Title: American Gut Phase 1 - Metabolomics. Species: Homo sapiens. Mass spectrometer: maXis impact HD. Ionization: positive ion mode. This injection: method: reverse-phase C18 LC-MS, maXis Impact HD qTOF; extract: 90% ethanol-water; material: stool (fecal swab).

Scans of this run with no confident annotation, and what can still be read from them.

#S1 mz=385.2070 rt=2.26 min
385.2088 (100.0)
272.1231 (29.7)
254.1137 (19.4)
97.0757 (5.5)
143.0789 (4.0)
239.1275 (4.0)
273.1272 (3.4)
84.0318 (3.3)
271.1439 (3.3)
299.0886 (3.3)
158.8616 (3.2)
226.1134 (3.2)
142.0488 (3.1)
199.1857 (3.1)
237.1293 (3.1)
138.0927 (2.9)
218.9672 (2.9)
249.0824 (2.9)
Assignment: By mass alone: 142.0488 C6H8NO3+, 97.0757 C5H9N2+.

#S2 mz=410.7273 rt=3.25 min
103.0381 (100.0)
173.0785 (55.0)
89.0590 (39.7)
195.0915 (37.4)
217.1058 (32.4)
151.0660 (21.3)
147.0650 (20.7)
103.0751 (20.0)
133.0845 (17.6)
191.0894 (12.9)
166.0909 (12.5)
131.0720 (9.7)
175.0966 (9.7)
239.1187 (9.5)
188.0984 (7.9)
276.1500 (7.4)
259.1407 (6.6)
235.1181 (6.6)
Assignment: By mass alone: 103.0381 C4H7O3+, 89.0590 C4H9O2+. Possible markers: 89.0590 (polyethylene glycol unit).

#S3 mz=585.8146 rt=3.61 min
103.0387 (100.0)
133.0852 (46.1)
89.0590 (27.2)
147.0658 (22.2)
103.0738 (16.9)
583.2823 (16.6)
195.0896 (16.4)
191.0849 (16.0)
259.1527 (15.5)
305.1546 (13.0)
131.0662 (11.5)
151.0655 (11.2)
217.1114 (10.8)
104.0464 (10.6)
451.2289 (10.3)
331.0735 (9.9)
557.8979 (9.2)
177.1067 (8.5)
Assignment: By mass alone: 103.0387 C4H7O3+, 89.0590 C4H9O2+. Possible markers: 89.0590 (polyethylene glycol unit).

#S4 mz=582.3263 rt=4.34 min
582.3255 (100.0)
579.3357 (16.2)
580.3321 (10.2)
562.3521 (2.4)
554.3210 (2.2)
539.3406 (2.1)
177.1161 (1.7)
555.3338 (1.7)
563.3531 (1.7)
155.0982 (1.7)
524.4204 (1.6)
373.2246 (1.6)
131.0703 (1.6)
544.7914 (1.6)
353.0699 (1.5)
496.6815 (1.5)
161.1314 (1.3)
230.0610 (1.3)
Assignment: By mass alone: 161.1314 C12H17+, 131.0703 C6H11O3+.

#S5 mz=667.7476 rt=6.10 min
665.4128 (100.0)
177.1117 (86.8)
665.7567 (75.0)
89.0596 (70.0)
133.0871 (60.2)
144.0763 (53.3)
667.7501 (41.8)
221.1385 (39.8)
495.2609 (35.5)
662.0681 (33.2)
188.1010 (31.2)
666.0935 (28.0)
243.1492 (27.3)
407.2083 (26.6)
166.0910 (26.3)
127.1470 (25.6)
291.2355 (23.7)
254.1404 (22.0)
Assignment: By mass alone: 127.1470 C9H19+, 89.0596 C4H9O2+. Possible markers: 89.0596 (polyethylene glycol unit).

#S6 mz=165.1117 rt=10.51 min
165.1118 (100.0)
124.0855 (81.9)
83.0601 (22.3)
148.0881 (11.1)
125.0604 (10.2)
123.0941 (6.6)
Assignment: By mass alone: 83.0601 C4H7N2+.
